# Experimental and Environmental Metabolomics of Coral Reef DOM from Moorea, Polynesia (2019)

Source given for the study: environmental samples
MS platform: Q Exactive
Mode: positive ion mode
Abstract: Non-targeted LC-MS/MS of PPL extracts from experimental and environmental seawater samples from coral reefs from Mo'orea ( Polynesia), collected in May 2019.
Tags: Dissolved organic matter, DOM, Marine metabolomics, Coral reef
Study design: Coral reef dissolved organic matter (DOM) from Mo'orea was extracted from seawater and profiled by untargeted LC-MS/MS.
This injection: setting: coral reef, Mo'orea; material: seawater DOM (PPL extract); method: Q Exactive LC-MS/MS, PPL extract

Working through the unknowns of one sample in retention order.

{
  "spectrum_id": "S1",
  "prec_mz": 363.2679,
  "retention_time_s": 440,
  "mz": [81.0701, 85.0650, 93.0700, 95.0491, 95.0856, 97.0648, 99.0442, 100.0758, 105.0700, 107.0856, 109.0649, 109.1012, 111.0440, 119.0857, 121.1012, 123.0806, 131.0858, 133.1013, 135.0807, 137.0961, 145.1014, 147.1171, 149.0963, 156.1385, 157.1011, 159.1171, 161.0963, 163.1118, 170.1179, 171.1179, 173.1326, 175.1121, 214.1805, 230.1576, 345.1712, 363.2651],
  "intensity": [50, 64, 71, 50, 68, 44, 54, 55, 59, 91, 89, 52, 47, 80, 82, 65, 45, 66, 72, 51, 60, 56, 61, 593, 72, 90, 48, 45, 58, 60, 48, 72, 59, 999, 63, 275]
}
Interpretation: Fragments with one fitting formula: 159.1171 C12H15+, 157.1011 C12H13+, 156.1385 C9H18NO+, 149.0963 C10H13O+, 147.1171 C11H15+, 145.1014 C11H13+, 137.0961 C9H13O+, 135.0807 C9H11O+, 133.1013 C10H13+, 123.0806 C8H11O+, 121.1012 C9H13+, 119.0857 C9H11+, 109.1012 C8H13+, 109.0649 C7H9O+, 107.0856 C8H11+, 105.0700 C8H9+, 100.0758 C5H10NO+, 99.0442 C5H7O2+, 95.0856 C7H11+, 93.0700 C7H9+, 85.0650 C5H9O+. Candidate ion formulas, none certain: C18H39N2O3S+ (score 0.08, explains 92%).

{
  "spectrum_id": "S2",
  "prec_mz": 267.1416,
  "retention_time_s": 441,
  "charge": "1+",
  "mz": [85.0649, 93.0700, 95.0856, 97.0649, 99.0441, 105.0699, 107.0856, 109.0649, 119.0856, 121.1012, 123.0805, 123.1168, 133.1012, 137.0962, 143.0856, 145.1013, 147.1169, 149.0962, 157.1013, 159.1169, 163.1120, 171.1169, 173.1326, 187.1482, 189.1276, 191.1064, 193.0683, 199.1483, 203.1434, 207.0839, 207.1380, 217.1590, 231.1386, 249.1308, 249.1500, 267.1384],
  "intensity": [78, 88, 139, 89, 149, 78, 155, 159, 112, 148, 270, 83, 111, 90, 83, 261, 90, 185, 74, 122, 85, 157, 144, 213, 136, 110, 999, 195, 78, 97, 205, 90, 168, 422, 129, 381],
  "assignment": ["C5H9O+ (C10H14OS lost)", "C7H9+ (C8H14O2S lost)", "C7H11+ (C8H12O2S lost)", "C6H9O+ (C9H14OS lost)", "C5H7O2+ (C10H16S lost)", "C8H9+ (C7H14O2S lost)", "C8H11+ (C7H12O2S lost)", "C7H9O+ (C8H14OS lost)", "C9H11+ (C6H12O2S lost)", "C9H13+ (C6H10O2S lost)", "C8H11O+ (C7H12OS lost)", "C9H15+ (C6H8O2S lost)", "C10H13+ (C5H10O2S lost)", "C9H13O+ (C6H10OS lost)", "C11H11+ (C4H12O2S lost)", "C11H13+ (C4H10O2S lost)", "C11H15+ (C4H8O2S lost)", "C10H13O+ (C5H10OS lost)", "C12H13+ (C3H10O2S lost)", "C12H15+ (C3H8O2S lost)", "C11H15O+ (C4H8OS lost)", "C13H15+ (C2H8O2S lost)", "C13H17+ (C2H6O2S lost)", "C14H19+ (CH4O2S lost)", "C13H17O+ (C2H6OS lost)", "C12H15O2+ (C3H8S lost)", "C11H13OS+ (C4H10O lost)", "C15H19+ (H4O2S lost)", "C14H19O+ (CH4OS lost)", "C12H15OS+ (C3H8O lost)", "C13H19O2+ (C2H4S lost)", "C15H21O+ (H2OS lost)", "C15H19O2+ (H4S lost)", "C15H21OS+ (H2O lost)", "", "C15H23O2S+ precursor"]
}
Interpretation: Ion formula probably C15H23O2S+. A better scan would help confirm this.

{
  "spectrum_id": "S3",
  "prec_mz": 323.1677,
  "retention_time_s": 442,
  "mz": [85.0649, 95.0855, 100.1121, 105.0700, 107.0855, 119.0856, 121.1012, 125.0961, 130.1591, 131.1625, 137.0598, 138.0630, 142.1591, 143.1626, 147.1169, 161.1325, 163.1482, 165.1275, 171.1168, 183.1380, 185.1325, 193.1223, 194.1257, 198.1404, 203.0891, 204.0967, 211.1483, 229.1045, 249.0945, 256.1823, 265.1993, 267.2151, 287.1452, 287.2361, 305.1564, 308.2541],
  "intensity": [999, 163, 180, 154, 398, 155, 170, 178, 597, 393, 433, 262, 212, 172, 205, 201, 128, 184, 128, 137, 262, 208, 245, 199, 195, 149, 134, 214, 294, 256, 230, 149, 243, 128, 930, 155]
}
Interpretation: Precursor loses H2O to 305.1564, C5H7NO3 to 194.1257. Fragments with one fitting formula: 171.1168 C13H15+, 165.1275 C11H17O+, 163.1482 C12H19+, 161.1325 C12H17+, 147.1169 C11H15+, 142.1591 C9H20N+, 137.0598 C8H9O2+, 130.1591 C8H20N+, 125.0961 C8H13O+, 121.1012 C9H13+, 119.0856 C9H11+, 107.0855 C8H11+, 105.0700 C8H9+, 100.1121 C6H14N+, 95.0855 C7H11+, 85.0649 C5H9O+.

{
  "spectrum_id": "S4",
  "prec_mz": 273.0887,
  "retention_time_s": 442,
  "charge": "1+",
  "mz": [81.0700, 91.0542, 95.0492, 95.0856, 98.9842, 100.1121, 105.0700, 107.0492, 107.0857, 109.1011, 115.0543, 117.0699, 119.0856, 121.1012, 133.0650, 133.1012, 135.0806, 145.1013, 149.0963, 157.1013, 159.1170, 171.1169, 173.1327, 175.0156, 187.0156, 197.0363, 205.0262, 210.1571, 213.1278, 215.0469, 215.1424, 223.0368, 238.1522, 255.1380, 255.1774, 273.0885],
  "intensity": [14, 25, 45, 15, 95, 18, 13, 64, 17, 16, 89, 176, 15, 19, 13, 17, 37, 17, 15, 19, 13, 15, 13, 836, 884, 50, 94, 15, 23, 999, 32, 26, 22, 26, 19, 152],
  "assignment": ["", "", "C6H7O+ (C6H11O4P lost)", "", "H4O4P+ (C12H14O lost)", "", "", "C7H7O+ (C5H11O4P lost)", "", "", "C9H7+ (C3H11O5P lost)", "C9H9+ (C3H9O5P lost)", "", "", "", "", "", "", "", "", "", "", "", "C6H8O4P+ (C6H10O lost)", "C7H8O4P+ (C5H10O lost)", "C9H10O3P+ (C3H8O2 lost)", "C7H10O5P+ (C5H8 lost)", "", "", "C9H12O4P+ (C3H6O lost)", "", "", "", "", "", "C12H18O5P+ precursor"]
}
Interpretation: Ion formula probably C12H18O5P+.

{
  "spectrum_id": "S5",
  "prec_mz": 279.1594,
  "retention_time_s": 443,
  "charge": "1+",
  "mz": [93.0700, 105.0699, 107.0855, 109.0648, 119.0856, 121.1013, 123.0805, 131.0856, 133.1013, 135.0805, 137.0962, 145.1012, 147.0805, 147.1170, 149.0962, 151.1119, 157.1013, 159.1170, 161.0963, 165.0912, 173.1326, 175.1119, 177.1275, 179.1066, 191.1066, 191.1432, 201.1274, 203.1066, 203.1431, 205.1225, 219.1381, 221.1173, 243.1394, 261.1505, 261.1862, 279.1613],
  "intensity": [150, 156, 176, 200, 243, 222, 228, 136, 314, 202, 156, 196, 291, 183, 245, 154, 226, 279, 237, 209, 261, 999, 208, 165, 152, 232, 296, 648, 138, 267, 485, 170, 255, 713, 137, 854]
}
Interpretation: Precursor loses 2 H2O to 243.1394, C2H4O2 to 219.1381, C5H8O4 to 147.1170, C6H10O4 to 133.1013. Fragments with one fitting formula: 173.1326 C13H17+, 165.0912 C10H13O2+, 159.1170 C12H15+, 157.1013 C12H13+, 151.1119 C10H15O+, 149.0962 C10H13O+, 147.1170 C11H15+, 145.1012 C11H13+, 137.0962 C9H13O+, 135.0805 C9H11O+, 133.1013 C10H13+, 131.0856 C10H11+, 123.0805 C8H11O+, 121.1013 C9H13+, 119.0856 C9H11+, 109.0648 C7H9O+, 107.0855 C8H11+, 105.0699 C8H9+, 93.0700 C7H9+.

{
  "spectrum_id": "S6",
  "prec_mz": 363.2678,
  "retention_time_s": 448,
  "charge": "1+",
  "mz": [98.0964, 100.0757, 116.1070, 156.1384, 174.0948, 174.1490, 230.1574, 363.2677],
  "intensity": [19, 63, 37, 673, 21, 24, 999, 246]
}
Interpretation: Fragments with one fitting formula: 156.1384 C9H18NO+, 100.0757 C5H10NO+. Candidate ion formulas, none certain: C18H39N2O3S+ (score 0.14, explains 100%).

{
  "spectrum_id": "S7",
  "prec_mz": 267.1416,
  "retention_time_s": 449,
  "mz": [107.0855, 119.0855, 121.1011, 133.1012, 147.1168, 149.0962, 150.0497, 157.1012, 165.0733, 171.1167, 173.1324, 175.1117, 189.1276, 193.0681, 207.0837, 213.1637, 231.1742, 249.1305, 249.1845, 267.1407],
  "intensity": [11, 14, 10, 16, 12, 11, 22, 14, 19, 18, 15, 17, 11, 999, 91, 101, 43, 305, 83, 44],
  "assignment": ["", "", "", "", "", "", "", "", "", "", "", "", "", "C11H13OS+ (C4H10O lost)", "C12H15OS+ (C3H8O lost)", "", "", "C15H21OS+ (H2O lost)", "", "C15H23O2S+ precursor"]
}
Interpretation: Ion formula probably C15H23O2S+. A better scan would help confirm this.

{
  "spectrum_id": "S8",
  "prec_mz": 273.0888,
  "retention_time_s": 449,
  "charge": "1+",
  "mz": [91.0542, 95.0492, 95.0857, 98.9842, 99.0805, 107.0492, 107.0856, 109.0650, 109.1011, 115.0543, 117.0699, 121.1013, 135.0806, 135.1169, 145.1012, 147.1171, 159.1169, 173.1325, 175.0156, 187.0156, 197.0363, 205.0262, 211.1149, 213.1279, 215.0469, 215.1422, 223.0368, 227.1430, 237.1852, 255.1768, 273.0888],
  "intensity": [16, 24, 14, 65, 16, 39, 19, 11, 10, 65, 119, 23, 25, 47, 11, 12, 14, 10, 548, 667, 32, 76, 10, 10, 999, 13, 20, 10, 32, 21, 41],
  "assignment": ["", "", "", "H4O4P+ (C12H14O lost)", "", "", "", "", "", "C9H7+ (C3H11O5P lost)", "C9H9+ (C3H9O5P lost)", "", "", "C10H15+ (C2H3O5P lost)", "", "", "", "", "C6H8O4P+ (C6H10O lost)", "C7H8O4P+ (C5H10O lost)", "", "C7H10O5P+ (C5H8 lost)", "", "", "C9H12O4P+ (C3H6O lost)", "", "", "", "", "", "C12H18O5P+ precursor"]
}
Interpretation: Ion formula probably C12H18O5P+.

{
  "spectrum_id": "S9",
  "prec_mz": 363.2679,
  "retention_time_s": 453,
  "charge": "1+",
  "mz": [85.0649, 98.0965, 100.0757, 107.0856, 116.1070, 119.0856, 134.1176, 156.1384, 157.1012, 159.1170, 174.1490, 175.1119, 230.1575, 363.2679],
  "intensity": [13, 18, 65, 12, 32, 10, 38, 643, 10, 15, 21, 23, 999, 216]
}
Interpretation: Fragments with one fitting formula: 156.1384 C9H18NO+, 100.0757 C5H10NO+. Candidate ion formulas, none certain: C18H39N2O3S+ (score 0.14, explains 100%).

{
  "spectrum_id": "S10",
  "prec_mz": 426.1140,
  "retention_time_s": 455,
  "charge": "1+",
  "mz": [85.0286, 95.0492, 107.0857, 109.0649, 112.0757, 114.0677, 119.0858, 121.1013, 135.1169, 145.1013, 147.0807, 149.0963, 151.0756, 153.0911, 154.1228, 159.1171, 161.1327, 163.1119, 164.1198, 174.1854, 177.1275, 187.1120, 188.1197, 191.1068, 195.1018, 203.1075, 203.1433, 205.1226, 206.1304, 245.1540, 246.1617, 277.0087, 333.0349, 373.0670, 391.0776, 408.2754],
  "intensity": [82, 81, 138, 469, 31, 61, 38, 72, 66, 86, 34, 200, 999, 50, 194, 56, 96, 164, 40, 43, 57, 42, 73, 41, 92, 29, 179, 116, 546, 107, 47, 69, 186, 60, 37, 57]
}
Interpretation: Fragments with one fitting formula: 163.1119 C11H15O+, 161.1327 C12H17+, 159.1171 C12H15+, 154.1228 C9H16NO+, 151.0756 C9H11O2+, 149.0963 C10H13O+, 145.1013 C11H13+, 135.1169 C10H15+, 121.1013 C9H13+, 109.0649 C7H9O+, 107.0857 C8H11+, 95.0492 C6H7O+, 85.0286 C4H5O2+. Candidate ion formulas, none certain: C17H20N3O10+ (score 0.41, explains 96%); C13H26NNaO11P+ (score 0.16, explains 100%).

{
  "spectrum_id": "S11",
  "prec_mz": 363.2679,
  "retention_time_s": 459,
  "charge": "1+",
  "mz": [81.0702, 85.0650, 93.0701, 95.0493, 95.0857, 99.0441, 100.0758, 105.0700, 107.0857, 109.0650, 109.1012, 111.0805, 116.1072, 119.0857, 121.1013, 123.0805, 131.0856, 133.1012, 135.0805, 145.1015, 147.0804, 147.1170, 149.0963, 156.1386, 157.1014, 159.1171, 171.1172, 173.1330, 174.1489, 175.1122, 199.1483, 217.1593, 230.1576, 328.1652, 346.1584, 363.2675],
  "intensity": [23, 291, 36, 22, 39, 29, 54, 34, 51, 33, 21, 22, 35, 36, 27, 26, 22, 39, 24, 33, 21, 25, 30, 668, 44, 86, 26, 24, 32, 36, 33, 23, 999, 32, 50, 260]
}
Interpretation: Fragments with one fitting formula: 159.1171 C12H15+, 156.1386 C9H18NO+, 107.0857 C8H11+, 100.0758 C5H10NO+, 85.0650 C5H9O+. Candidate ion formulas, none certain: C18H39N2O3S+ (score 0.08, explains 93%).

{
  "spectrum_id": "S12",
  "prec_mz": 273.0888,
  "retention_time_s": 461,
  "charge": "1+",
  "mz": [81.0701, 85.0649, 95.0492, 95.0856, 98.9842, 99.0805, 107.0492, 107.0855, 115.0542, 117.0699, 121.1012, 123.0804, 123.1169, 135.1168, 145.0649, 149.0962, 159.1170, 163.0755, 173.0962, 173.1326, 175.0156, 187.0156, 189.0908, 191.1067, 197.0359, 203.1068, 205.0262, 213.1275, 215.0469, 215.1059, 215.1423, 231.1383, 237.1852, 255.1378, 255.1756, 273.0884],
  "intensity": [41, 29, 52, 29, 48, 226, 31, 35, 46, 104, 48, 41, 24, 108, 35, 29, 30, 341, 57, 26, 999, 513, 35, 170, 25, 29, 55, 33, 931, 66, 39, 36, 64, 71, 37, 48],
  "assignment": ["C6H9+ (C6H9O5P lost)", "", "C6H7O+ (C6H11O4P lost)", "", "H4O4P+ (C12H14O lost)", "C6H11O+ (C6H7O4P lost)", "", "", "C9H7+ (C3H11O5P lost)", "C9H9+ (C3H9O5P lost)", "C9H13+ (C3H5O5P lost)", "C8H11O+ (C4H7O4P lost)", "", "C10H15+ (C2H3O5P lost)", "", "", "", "C10H11O2+ (C2H7O3P lost)", "C12H13O+ (H5O4P lost)", "", "C6H8O4P+ (C6H10O lost)", "C7H8O4P+ (C5H10O lost)", "", "C12H15O2+ (H3O3P lost)", "", "", "C7H10O5P+ (C5H8 lost)", "", "C9H12O4P+ (C3H6O lost)", "", "", "", "", "", "", "C12H18O5P+ precursor"]
}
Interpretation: Ion formula probably C12H18O5P+. A better scan would help confirm this.

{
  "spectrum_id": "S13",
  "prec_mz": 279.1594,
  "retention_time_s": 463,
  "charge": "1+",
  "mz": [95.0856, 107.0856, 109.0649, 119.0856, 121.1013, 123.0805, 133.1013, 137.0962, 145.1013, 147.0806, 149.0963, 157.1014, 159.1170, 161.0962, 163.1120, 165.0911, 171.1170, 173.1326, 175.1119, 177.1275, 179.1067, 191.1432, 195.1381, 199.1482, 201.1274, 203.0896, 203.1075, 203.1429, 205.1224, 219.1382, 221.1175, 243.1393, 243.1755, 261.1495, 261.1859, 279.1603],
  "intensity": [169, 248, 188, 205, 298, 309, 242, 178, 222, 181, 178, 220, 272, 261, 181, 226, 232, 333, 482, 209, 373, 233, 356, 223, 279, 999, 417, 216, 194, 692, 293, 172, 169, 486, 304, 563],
  "assignment": ["C7H11+ (C9H12O4 lost)", "C8H11+ (C8H12O4 lost)", "C7H9O+ (C9H14O3 lost)", "C9H11+ (C7H12O4 lost)", "C9H13+ (C7H10O4 lost)", "C8H11O+ (C8H12O3 lost)", "C10H13+ (C6H10O4 lost)", "C9H13O+ (C7H10O3 lost)", "C11H13+ (C5H10O4 lost)", "C10H11O+ (C6H12O3 lost)", "C10H13O+ (C6H10O3 lost)", "C12H13+ (C4H10O4 lost)", "C12H15+ (C4H8O4 lost)", "C11H13O+ (C5H10O3 lost)", "C11H15O+ (C5H8O3 lost)", "C10H13O2+ (C6H10O2 lost)", "C13H15+ (C3H8O4 lost)", "C13H17+ (C3H6O4 lost)", "C12H15O+ (C4H8O3 lost)", "C12H17O+ (C4H6O3 lost)", "C11H15O2+ (C5H8O2 lost)", "C13H19O+ (C3H4O3 lost)", "C12H19O2+ (C4H4O2 lost)", "C15H19+ (CH4O4 lost)", "C14H17O+ (C2H6O3 lost)", "", "C13H15O2+ (C3H8O2 lost)", "C14H19O+ (C2H4O3 lost)", "C13H17O2+ (C3H6O2 lost)", "C14H19O2+ (C2H4O2 lost)", "C13H17O3+ (C3H6O lost)", "", "", "C16H21O3+ (H2O lost)", "", "C16H23O4+ precursor"]
}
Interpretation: The ion is C16H23O4+.

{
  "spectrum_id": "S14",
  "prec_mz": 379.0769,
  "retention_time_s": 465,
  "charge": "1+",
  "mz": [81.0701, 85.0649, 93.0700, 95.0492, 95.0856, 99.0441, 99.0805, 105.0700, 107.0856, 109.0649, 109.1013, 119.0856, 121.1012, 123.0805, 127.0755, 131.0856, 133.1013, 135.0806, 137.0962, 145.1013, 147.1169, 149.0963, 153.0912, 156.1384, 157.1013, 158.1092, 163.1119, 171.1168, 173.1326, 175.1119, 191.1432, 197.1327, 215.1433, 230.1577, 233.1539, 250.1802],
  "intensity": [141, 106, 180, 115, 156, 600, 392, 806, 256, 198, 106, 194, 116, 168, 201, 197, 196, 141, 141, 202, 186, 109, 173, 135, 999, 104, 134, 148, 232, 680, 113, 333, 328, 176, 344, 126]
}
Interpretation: Fragments with one fitting formula: 173.1326 C13H17+, 171.1168 C13H15+, 163.1119 C11H15O+, 157.1013 C12H13+, 156.1384 C9H18NO+, 153.0912 C9H13O2+, 149.0963 C10H13O+, 147.1169 C11H15+, 145.1013 C11H13+, 137.0962 C9H13O+, 135.0806 C9H11O+, 133.1013 C10H13+, 131.0856 C10H11+, 127.0755 C7H11O2+, 123.0805 C8H11O+, 121.1012 C9H13+, 119.0856 C9H11+, 109.1013 C8H13+, 109.0649 C7H9O+, 107.0856 C8H11+, 105.0700 C8H9+, 99.0805 C6H11O+, 99.0441 C5H7O2+, 95.0856 C7H11+, 95.0492 C6H7O+, 93.0700 C7H9+, 85.0649 C5H9O+, 81.0701 C6H9+. Candidate ion formulas, none certain: C16H20BrN4O2+ (score 0.45, explains 91%).

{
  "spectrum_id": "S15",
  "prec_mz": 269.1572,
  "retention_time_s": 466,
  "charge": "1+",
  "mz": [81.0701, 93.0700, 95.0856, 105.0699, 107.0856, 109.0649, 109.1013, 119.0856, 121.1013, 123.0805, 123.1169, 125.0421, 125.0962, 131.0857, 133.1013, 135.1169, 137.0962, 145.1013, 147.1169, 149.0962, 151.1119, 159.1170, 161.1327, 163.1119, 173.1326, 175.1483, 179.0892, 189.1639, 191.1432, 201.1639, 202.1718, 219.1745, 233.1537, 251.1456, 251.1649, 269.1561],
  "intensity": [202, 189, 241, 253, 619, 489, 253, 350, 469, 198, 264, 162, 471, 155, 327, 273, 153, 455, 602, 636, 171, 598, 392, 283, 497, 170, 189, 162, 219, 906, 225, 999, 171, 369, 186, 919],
  "assignment": ["C6H9+ (C9H16O2S lost)", "C7H9+ (C8H16O2S lost)", "C7H11+ (C8H14O2S lost)", "C8H9+ (C7H16O2S lost)", "C8H11+ (C7H14O2S lost)", "C7H9O+ (C8H16OS lost)", "C8H13+ (C7H12O2S lost)", "C9H11+ (C6H14O2S lost)", "C9H13+ (C6H12O2S lost)", "C8H11O+ (C7H14OS lost)", "C9H15+ (C6H10O2S lost)", "C7H9S+ (C8H16O2 lost)", "C8H13O+ (C7H12OS lost)", "C10H11+ (C5H14O2S lost)", "C10H13+ (C5H12O2S lost)", "C10H15+ (C5H10O2S lost)", "C9H13O+ (C6H12OS lost)", "C11H13+ (C4H12O2S lost)", "C11H15+ (C4H10O2S lost)", "C10H13O+ (C5H12OS lost)", "C10H15O+ (C5H10OS lost)", "C12H15+ (C3H10O2S lost)", "C12H17+ (C3H8O2S lost)", "C11H15O+ (C4H10OS lost)", "C13H17+ (C2H8O2S lost)", "C13H19+ (C2H6O2S lost)", "C11H15S+ (C4H10O2 lost)", "C14H21+ (CH4O2S lost)", "C13H19O+ (C2H6OS lost)", "C15H21+ (H4O2S lost)", "C15H22+•", "C15H23O+ (H2OS lost)", "C15H21O2+ (H4S lost)", "C15H23OS+ (H2O lost)", "", "C15H25O2S+ precursor"]
}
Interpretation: C15H25O2S+; most likely C15H24O2S as [M+H]+. No structure assigned.
